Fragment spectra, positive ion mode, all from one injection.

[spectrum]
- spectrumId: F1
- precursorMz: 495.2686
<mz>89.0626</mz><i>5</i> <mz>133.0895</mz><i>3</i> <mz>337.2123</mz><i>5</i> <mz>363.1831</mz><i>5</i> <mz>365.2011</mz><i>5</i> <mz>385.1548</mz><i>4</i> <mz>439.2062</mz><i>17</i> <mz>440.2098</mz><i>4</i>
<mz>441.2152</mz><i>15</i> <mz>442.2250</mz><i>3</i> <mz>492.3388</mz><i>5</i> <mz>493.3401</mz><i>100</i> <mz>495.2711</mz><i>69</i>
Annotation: Tentative composition C30H40O4P+. A better scan would help confirm this. RT 8.0 min.

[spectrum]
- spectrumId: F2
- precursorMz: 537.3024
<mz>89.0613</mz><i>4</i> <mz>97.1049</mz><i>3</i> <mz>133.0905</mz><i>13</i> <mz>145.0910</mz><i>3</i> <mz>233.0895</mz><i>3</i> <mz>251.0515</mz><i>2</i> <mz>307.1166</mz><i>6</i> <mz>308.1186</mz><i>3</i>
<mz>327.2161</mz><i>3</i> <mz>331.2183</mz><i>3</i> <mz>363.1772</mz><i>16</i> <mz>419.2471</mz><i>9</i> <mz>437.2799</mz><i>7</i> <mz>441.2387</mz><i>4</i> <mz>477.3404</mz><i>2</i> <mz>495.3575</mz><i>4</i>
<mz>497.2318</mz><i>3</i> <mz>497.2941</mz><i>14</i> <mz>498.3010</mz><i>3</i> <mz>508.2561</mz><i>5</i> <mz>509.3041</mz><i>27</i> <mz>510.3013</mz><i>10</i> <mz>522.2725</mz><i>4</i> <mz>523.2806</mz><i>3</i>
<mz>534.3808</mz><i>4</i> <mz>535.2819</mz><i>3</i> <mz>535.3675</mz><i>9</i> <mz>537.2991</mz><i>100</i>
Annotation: Precursor loses CO to 509.3041. Low-mass fragments fit 89.0613 C4H9O2+. RT 7.9 min.

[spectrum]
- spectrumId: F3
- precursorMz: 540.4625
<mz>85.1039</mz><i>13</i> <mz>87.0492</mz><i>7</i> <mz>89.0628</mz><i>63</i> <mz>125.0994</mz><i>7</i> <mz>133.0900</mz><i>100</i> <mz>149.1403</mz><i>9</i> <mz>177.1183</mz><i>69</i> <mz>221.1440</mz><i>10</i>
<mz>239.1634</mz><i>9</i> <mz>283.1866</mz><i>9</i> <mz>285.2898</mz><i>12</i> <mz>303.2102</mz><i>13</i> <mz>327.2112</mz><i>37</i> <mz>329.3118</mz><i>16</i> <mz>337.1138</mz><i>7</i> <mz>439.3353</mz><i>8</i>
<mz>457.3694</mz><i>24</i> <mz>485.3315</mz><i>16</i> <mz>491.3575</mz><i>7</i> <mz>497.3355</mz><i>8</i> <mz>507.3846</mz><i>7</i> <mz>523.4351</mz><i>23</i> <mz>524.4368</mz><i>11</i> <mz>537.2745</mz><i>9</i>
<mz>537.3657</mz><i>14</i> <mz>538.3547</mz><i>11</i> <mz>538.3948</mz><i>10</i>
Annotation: Precursor loses NH3 to 523.4351. Low-mass fragments fit 149.1403 C5H17N4O+. RT 7.7 min.

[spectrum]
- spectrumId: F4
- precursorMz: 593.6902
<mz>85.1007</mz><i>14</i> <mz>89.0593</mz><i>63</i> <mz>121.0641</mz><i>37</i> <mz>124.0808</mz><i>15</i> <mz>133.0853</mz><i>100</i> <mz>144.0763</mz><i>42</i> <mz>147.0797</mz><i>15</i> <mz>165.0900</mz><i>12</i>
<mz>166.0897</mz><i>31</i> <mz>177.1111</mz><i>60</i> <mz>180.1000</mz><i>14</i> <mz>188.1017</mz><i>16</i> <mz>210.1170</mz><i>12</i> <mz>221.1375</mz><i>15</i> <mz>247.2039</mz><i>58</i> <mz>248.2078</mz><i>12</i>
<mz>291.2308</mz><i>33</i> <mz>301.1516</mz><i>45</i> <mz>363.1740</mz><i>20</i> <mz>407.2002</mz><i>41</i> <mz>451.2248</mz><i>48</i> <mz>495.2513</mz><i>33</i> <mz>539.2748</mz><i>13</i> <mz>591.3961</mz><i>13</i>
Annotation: Low-mass fragments fit 89.0593 C4H9O2+, 85.1007 C6H13+. RT 6.8 min.

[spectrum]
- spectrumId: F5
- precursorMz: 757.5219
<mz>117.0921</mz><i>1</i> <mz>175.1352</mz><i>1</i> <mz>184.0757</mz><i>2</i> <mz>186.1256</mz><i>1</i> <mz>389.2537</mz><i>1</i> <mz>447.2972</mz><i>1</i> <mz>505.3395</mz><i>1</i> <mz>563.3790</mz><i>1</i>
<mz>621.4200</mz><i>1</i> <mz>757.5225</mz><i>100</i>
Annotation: Tentative formulas, best first: C45H74O7P+ 0.14. RT 9.4 min.

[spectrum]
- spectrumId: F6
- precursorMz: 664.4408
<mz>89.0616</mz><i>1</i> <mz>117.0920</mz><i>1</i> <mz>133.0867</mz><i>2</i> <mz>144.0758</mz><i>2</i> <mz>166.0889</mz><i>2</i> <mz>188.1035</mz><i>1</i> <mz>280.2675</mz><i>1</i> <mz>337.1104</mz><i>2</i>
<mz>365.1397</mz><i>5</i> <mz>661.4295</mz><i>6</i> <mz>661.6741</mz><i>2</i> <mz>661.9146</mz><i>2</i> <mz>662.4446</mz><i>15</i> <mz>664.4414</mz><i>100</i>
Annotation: Low-mass fragments fit 144.0758 C5H10N3O2+, 89.0616 C4H9O2+. RT 9.0 min.

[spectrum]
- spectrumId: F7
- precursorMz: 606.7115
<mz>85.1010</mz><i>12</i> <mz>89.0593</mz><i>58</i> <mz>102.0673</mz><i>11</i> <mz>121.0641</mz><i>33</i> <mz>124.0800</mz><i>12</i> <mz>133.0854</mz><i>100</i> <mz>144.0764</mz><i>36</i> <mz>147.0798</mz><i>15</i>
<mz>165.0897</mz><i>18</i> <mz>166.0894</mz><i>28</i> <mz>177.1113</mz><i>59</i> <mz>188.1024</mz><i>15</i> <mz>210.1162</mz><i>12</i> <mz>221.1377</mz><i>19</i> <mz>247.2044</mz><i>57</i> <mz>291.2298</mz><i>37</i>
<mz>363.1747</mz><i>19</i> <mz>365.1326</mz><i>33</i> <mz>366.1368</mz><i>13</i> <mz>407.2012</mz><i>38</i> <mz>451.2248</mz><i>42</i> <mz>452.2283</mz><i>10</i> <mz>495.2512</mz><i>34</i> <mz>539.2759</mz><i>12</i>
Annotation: Low-mass fragments fit 89.0593 C4H9O2+, 85.1010 C6H13+. RT 6.8 min.

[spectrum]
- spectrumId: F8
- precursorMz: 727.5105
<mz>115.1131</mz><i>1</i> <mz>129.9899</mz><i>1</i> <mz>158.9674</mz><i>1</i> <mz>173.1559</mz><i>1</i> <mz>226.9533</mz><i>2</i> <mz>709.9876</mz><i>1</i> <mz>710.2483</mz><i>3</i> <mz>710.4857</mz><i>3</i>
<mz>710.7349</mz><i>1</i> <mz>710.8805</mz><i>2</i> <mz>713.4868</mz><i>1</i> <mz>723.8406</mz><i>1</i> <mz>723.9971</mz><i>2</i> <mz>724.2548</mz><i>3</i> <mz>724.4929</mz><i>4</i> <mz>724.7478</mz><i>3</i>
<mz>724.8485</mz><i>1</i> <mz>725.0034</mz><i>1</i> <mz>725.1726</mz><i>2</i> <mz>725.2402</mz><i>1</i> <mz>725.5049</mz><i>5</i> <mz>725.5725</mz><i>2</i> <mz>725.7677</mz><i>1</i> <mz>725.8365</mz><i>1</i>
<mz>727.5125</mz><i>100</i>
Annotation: Precursor loses NH3 to 710.4857. Tentative formulas, best first: C39H71N2O10+ 0.24. RT 10.6 min.

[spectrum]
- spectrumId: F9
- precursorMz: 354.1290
<mz>95.0476</mz><i>4</i>(C4H8NaO+) <mz>105.0310</mz><i>100</i>(C5H6NaO+) <mz>106.0337</mz><i>7</i> <mz>145.0594</mz><i>3</i> <mz>163.0717</mz><i>35</i> <mz>164.0741</mz><i>3</i> <mz>199.0387</mz><i>12</i> <mz>215.0185</mz><i>4</i>
<mz>303.0609</mz><i>6</i>
Annotation: Tentative composition C18H21NNaO5+. This ion alone may not settle the call. RT 6.8 min.

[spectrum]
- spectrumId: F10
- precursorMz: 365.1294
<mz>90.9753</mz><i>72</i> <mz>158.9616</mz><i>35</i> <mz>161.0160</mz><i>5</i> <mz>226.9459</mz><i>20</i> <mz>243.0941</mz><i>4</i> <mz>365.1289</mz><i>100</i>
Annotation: Tentative formulas, best first: C15H27O6P2+ 0.10. RT 10.8 min.

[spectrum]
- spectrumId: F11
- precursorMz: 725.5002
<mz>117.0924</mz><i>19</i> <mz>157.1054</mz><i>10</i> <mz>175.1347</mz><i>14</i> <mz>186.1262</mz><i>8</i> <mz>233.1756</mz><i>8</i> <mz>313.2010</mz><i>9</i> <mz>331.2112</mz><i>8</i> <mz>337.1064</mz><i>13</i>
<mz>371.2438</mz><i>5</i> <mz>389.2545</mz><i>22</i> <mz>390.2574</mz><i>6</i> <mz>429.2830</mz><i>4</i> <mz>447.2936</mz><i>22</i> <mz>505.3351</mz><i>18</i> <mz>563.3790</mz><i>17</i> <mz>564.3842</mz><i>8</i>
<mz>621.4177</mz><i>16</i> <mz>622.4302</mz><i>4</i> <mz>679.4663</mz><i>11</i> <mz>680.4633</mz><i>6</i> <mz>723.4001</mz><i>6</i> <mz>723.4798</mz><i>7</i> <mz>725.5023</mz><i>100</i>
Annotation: Tentative formulas, best first: C44H69O8+ 0.18; C42H70NaO8+ 0.12. RT 9.2 min.

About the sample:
Sample origin: Homo sapiens
Instrument: impact
Run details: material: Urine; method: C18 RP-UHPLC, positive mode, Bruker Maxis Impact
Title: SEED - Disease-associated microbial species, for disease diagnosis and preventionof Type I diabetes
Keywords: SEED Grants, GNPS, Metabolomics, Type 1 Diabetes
